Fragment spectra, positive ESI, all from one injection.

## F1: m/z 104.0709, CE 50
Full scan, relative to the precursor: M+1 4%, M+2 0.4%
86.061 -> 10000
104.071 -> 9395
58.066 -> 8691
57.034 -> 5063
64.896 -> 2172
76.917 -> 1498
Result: Tentatively 3-aminoisobutanoic acid, CC(CN)C(=O)O or a related isomer (C4H9NO2, [M+H]+). Estimated probability 0.56. Elutes at 1.9 min.
Candidates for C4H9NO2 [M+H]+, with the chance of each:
- 0.34 3-aminoisobutanoic acid, CC(CN)C(=O)O
- 0.66 something else
Peak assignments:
- 104.071 C4H10NO2+ (precursor)
- 86.061 C4H8NO+ (H2O lost)
- 58.066 C3H8N+ (CH2O2 lost)
- 57.034 C3H5O+ (CH5NO lost)

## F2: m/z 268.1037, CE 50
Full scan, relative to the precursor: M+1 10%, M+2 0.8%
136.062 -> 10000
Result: [M+H]+ of C10H13N5O4, probably Adenosine, Nc1ncnc2c1ncn2C1OC(CO)C(O)C1O. Estimated probability 0.78. Elutes at 5.1 min.
Candidates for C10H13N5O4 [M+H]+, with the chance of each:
- 0.78 Adenosine, Nc1ncnc2c1ncn2C1OC(CO)C(O)C1O
- 0.22 something else
Peak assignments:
- 136.062 C5H6N5+ protonated adenine

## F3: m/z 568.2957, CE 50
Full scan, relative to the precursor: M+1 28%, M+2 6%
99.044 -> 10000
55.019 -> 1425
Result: Likely formula C25H42O13 ([M+NH4]+, ion C25H46NO13+). Estimated probability 0.86. Elutes at 1.5 min.
Peak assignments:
- 99.044 C5H7O2+
- 55.019 C3H3O+

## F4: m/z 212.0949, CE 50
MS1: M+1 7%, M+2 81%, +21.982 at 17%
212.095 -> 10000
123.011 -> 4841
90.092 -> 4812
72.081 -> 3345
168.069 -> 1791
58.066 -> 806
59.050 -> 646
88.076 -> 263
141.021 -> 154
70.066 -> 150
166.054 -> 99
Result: The ion is C7H18NO4S+. Class: Organic sulfonic acids and derivatives. Estimated probability 1.00. Elutes at 5.9 min.
Candidates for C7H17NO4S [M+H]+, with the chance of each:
- 0.30 C[N+](C)(CCO)CCCS(=O)(=O)[O-]
- 0.70 something else
Peak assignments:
- 212.095 C7H18NO4S+ (precursor)
- 168.069 C5H14NO3S+ (C2H4O lost)
- 123.011 C3H7O3S+ (C4H11NO lost)
- 90.092 C4H12NO+
- 88.076 C4H10NO+
- 72.081 C4H10N+
- 59.050 C3H7O+
- 58.066 C3H8N+

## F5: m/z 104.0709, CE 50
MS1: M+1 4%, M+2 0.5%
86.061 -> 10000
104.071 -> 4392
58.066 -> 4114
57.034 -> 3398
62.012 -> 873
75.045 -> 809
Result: Tentatively 3-aminoisobutanoic acid, CC(CN)C(=O)O (C4H9NO2, [M+H]+). Estimated probability 0.62. Elutes at 3.6 min.
Candidates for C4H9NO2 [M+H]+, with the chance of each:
- 0.62 3-aminoisobutanoic acid, CC(CN)C(=O)O
- 0.38 something else
Peak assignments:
- 104.071 C4H10NO2+ (precursor)
- 86.061 C4H8NO+ (H2O lost)
- 75.045 C3H7O2+ (CH3N lost)
- 58.066 C3H8N+ (CH2O2 lost)
- 57.034 C3H5O+ (CH5NO lost)

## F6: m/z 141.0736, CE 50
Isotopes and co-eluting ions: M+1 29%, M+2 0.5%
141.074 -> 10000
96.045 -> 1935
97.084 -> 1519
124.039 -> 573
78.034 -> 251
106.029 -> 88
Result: Precursor loses CO2 to 97.084. Elutes at 5.7 min.

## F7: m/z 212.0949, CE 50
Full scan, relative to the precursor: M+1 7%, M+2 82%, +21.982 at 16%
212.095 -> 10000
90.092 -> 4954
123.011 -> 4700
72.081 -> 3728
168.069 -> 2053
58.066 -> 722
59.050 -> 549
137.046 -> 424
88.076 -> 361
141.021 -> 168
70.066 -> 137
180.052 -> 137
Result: The ion is C7H18NO4S+. Class: Organic sulfonic acids and derivatives. Estimated probability 1.00. Elutes at 4.9 min.
Candidates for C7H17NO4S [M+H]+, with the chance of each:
- 0.30 C[N+](C)(CCO)CCCS(=O)(=O)[O-]
- 0.70 something else
Peak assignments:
- 212.095 C7H18NO4S+ (precursor)
- 168.069 C5H14NO3S+ (C2H4O lost)
- 123.011 C3H7O3S+ (C4H11NO lost)
- 90.092 C4H12NO+
- 88.076 C4H10NO+
- 72.081 C4H10N+
- 59.050 C3H7O+
- 58.066 C3H8N+

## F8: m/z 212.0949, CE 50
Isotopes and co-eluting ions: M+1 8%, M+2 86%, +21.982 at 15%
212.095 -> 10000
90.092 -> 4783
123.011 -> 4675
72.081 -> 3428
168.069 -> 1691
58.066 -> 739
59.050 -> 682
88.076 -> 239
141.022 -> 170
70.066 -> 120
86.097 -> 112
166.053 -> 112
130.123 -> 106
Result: The ion is C7H18NO4S+. Class: Organic sulfonic acids and derivatives. Estimated probability 1.00. Elutes at 5.2 min.
Candidates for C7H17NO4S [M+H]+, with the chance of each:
- 0.30 C[N+](C)(CCO)CCCS(=O)(=O)[O-]
- 0.70 something else
Peak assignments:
- 212.095 C7H18NO4S+ (precursor)
- 168.069 C5H14NO3S+ (C2H4O lost)
- 123.011 C3H7O3S+ (C4H11NO lost)
- 90.092 C4H12NO+
- 88.076 C4H10NO+
- 72.081 C4H10N+
- 59.050 C3H7O+
- 58.066 C3H8N+

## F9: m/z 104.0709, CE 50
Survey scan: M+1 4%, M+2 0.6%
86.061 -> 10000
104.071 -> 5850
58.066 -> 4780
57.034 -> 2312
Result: Tentatively 3-aminoisobutanoic acid, CC(CN)C(=O)O or a related isomer (C4H9NO2, [M+H]+). Estimated probability 0.56. Elutes at 2.2 min.
Candidates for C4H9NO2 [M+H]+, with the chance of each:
- 0.34 3-aminoisobutanoic acid, CC(CN)C(=O)O
- 0.66 something else
Peak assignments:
- 104.071 C4H10NO2+ (precursor)
- 86.061 C4H8NO+ (H2O lost)
- 58.066 C3H8N+ (CH2O2 lost)
- 57.034 C3H5O+ (CH5NO lost)

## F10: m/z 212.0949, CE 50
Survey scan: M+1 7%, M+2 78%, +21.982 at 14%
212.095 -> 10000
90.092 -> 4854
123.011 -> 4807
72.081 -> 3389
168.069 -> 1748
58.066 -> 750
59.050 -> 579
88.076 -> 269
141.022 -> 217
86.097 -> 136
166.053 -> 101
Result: The ion is C7H18NO4S+. Class: Organic sulfonic acids and derivatives. Estimated probability 1.00. Elutes at 3.5 min.
Candidates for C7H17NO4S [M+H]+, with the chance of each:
- 0.30 C[N+](C)(CCO)CCCS(=O)(=O)[O-]
- 0.70 something else
Peak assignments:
- 212.095 C7H18NO4S+ (precursor)
- 168.069 C5H14NO3S+ (C2H4O lost)
- 141.022 C3H9O4S+ (C4H9N lost)
- 123.011 C3H7O3S+ (C4H11NO lost)
- 90.092 C4H12NO+
- 88.076 C4H10NO+
- 72.081 C4H10N+
- 59.050 C3H7O+
- 58.066 C3H8N+

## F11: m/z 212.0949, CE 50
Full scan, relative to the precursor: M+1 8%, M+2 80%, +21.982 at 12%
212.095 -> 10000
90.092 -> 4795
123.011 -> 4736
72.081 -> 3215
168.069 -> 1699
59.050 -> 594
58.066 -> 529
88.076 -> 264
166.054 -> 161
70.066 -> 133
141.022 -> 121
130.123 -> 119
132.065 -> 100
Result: The ion is C7H18NO4S+. Class: Organic sulfonic acids and derivatives. Estimated probability 1.00. Elutes at 2.2 min.
Candidates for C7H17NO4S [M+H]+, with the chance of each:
- 0.30 C[N+](C)(CCO)CCCS(=O)(=O)[O-]
- 0.70 something else
Peak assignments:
- 212.095 C7H18NO4S+ (precursor)
- 168.069 C5H14NO3S+ (C2H4O lost)
- 123.011 C3H7O3S+ (C4H11NO lost)
- 90.092 C4H12NO+
- 88.076 C4H10NO+
- 72.081 C4H10N+
- 59.050 C3H7O+
- 58.066 C3H8N+

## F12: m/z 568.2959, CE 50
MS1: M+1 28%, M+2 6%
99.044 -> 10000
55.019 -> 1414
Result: Likely formula C25H42O13 ([M+NH4]+, ion C25H46NO13+). Estimated probability 0.86. Elutes at 2.2 min.
Peak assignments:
- 99.044 C5H7O2+
- 55.019 C3H3O+

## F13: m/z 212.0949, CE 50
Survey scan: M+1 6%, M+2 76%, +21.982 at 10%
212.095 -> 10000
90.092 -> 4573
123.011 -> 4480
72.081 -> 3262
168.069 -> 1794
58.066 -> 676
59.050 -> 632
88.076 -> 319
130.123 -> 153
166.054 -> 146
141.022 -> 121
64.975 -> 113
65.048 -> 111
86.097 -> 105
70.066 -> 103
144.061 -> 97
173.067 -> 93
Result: The ion is C7H18NO4S+. Class: Organic sulfonic acids and derivatives. Estimated probability 1.00. Elutes at 1.5 min.
Candidates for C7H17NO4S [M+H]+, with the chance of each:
- 0.30 C[N+](C)(CCO)CCCS(=O)(=O)[O-]
- 0.70 something else
Peak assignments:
- 212.095 C7H18NO4S+ (precursor)
- 168.069 C5H14NO3S+ (C2H4O lost)
- 123.011 C3H7O3S+ (C4H11NO lost)
- 90.092 C4H12NO+
- 88.076 C4H10NO+
- 72.081 C4H10N+
- 59.050 C3H7O+
- 58.066 C3H8N+

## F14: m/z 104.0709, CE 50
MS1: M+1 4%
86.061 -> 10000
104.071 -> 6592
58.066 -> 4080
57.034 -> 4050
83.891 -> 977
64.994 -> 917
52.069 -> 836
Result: Tentatively 3-aminoisobutanoic acid, CC(CN)C(=O)O (C4H9NO2, [M+H]+). Estimated probability 0.61. Elutes at 4.9 min.
Candidates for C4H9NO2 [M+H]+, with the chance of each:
- 0.61 3-aminoisobutanoic acid, CC(CN)C(=O)O
- 0.39 something else
Peak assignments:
- 104.071 C4H10NO2+ (precursor)
- 86.061 C4H8NO+ (H2O lost)
- 58.066 C3H8N+ (CH2O2 lost)
- 57.034 C3H5O+ (CH5NO lost)

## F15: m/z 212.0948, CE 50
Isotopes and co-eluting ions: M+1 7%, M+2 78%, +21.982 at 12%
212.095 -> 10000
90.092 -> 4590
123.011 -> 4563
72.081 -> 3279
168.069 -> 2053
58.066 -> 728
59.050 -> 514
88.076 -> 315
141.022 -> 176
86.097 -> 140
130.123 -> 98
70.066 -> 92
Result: The ion is C7H18NO4S+. Class: Organic sulfonic acids and derivatives. Estimated probability 1.00. Elutes at 4.2 min.
Candidates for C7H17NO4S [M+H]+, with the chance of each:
- 0.30 C[N+](C)(CCO)CCCS(=O)(=O)[O-]
- 0.70 something else
Peak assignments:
- 212.095 C7H18NO4S+ (precursor)
- 168.069 C5H14NO3S+ (C2H4O lost)
- 123.011 C3H7O3S+ (C4H11NO lost)
- 90.092 C4H12NO+
- 88.076 C4H10NO+
- 72.081 C4H10N+
- 59.050 C3H7O+
- 58.066 C3H8N+

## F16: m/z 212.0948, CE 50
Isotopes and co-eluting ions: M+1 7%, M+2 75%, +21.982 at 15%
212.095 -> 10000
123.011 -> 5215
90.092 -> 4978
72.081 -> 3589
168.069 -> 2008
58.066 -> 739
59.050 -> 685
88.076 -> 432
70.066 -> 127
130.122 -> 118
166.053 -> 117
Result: The ion is C7H18NO4S+. Class: Organic sulfonic acids and derivatives. Estimated probability 1.00. Elutes at 2.8 min.
Candidates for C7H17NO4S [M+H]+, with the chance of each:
- 0.30 C[N+](C)(CCO)CCCS(=O)(=O)[O-]
- 0.70 something else
Peak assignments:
- 212.095 C7H18NO4S+ (precursor)
- 168.069 C5H14NO3S+ (C2H4O lost)
- 123.011 C3H7O3S+ (C4H11NO lost)
- 90.092 C4H12NO+
- 88.076 C4H10NO+
- 72.081 C4H10N+
- 59.050 C3H7O+
- 58.066 C3H8N+

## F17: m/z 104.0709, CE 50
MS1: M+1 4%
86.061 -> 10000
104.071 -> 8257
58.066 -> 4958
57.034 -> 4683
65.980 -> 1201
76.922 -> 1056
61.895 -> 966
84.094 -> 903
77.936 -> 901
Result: Tentatively 3-aminoisobutanoic acid, CC(CN)C(=O)O (C4H9NO2, [M+H]+). Estimated probability 0.60. Elutes at 2.9 min.
Candidates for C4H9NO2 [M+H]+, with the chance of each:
- 0.60 3-aminoisobutanoic acid, CC(CN)C(=O)O
- 0.40 something else
Peak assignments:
- 104.071 C4H10NO2+ (precursor)
- 86.061 C4H8NO+ (H2O lost)
- 58.066 C3H8N+ (CH2O2 lost)
- 57.034 C3H5O+ (CH5NO lost)

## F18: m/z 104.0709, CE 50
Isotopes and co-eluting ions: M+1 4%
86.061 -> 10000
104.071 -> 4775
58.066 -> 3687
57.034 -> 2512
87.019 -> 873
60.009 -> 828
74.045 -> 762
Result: Tentatively 3-aminoisobutanoic acid, CC(CN)C(=O)O (C4H9NO2, [M+H]+). Estimated probability 0.61. Elutes at 5.6 min.
Candidates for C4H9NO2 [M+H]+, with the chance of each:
- 0.61 3-aminoisobutanoic acid, CC(CN)C(=O)O
- 0.39 something else
Peak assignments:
- 104.071 C4H10NO2+ (precursor)
- 86.061 C4H8NO+ (H2O lost)
- 60.009 CH2NO2+ (C3H8 lost)
- 58.066 C3H8N+ (CH2O2 lost)
- 57.034 C3H5O+ (CH5NO lost)

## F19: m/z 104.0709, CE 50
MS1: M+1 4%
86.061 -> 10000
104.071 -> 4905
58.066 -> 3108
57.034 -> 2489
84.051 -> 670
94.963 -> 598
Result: Tentatively 3-aminoisobutanoic acid, CC(CN)C(=O)O (C4H9NO2, [M+H]+). Estimated probability 0.62. Elutes at 4.3 min.
Candidates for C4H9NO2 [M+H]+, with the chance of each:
- 0.62 3-aminoisobutanoic acid, CC(CN)C(=O)O
- 0.38 something else
Peak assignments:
- 104.071 C4H10NO2+ (precursor)
- 86.061 C4H8NO+ (H2O lost)
- 58.066 C3H8N+ (CH2O2 lost)
- 57.034 C3H5O+ (CH5NO lost)

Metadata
MS platform: Q Exactive
Preparation in this study: Cells on glass fiber filters extracted with 40:40:20 methanol:acetonitrile:water with 0.01% formic acid, dried, reconstituted in water; HILIC (SeQuant ZIC-pHILIC) LC-MS on Q Exactive HF-X, polarity switching, 60-900 m/z.
Sample: run type: pooled QC; method: HILIC positive mode; chromatography: HILIC; SeQuant ZIC- pHILIC (150 x 2.1mm,5um); material: Bacterial cells
Dataset: Homarine catabolism: Ruegeria pomeroyi DSS-3 comparative metabolomics under homarine and glucose supported growth
Accession: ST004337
